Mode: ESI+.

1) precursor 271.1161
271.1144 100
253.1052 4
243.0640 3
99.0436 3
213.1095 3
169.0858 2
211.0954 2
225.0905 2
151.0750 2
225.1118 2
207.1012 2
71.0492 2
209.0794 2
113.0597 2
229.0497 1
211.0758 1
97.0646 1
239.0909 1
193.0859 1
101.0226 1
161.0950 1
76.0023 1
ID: Neutral losses: H2O to 253.1052, CH4O to 239.0909, C2H4O2 to 211.0954, CH2O2 + H2O to 207.1012. By mass alone: 169.0858 C9H13O3+, 161.0950 C11H13O+, 151.0750 C9H11O2+, 113.0597 C6H9O2+, 101.0226 C4H5O3+, 99.0436 C5H7O2+, 97.0646 C6H9O+, 71.0492 C4H7O+. Eluted at 3.6 min.

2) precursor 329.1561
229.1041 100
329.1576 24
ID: Ion C14H26NaO7+, likely [M+Na]+ of C14H26O7; structure open. Eluted at 5.6 min.
Candidates for C14H26O7 [M+Na]+, with the chance of each: CCOC(=O)CCOCCOCCOCCC(=O)OCC: 0.13; not listed: 0.87
Fragment ions: 229.1041 C9H18NaO5+ (loss of C5H8O2); 329.1576 C14H26NaO7+ (precursor)

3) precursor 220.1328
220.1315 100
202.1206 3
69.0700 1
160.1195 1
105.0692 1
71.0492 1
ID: Ion formula probably C13H18NO2+. Eluted at 5.7 min.

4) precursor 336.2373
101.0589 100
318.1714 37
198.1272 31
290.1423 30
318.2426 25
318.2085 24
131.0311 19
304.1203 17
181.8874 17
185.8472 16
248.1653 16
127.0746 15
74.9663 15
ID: By mass alone: 127.0746 C7H11O2+, 101.0589 C5H9O2+. Eluted at 5.8 min.

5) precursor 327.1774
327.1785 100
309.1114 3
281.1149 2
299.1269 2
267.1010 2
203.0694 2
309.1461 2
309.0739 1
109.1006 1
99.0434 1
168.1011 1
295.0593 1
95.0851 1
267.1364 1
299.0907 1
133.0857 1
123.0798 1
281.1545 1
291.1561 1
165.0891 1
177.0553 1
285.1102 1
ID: Neutral losses: 2 H2O to 291.1561. By mass alone: 133.0857 C6H13O3+, 123.0798 C8H11O+, 109.1006 C8H13+, 99.0434 C5H7O2+, 95.0851 C7H11+. Eluted at 6.3 min.

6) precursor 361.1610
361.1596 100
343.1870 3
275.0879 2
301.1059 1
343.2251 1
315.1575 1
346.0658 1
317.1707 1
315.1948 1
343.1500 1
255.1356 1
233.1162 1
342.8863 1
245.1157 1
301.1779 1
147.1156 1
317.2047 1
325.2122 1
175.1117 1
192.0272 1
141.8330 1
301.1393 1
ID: Ion formula probably C18H26NaO6+. Eluted at 7.0 min.

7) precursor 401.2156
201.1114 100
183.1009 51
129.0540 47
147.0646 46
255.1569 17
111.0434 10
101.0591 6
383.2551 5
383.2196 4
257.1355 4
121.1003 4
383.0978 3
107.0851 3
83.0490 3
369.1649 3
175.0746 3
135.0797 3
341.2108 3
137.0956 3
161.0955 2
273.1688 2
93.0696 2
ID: The ion at 201.1114 would be the monomer if this is a proton-bound dimer. Neutral losses: C6H10O4 to 255.1569. Candidate ion formulas, none certain: C20H33O8+ (score 0.66, explains 76%). The first would be C20H32O8 as [M+H]+. Under C20H33O8+: assigned ions: 201.1114 C10H17O4+, 183.1009 C10H15O3+, 147.0646 C6H11O4+, 129.0540 C6H9O3+, 111.0434 C6H7O2+, 101.0591 C5H9O2+. Eluted at 8.6 min.

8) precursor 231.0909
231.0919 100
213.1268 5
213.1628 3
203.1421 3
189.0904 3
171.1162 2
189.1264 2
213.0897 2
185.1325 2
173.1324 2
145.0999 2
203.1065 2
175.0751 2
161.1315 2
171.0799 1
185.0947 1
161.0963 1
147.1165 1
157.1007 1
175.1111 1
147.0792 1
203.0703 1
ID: Not annotated. Eluted at 8.8 min.

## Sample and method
Source given for the study: environmental samples
Instrument: LTQ Orbitrap Elite
Study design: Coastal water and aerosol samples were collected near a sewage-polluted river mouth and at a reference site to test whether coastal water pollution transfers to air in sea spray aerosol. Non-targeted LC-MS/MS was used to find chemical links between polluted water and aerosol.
Run details: material: sea spray aerosol on filter
Study: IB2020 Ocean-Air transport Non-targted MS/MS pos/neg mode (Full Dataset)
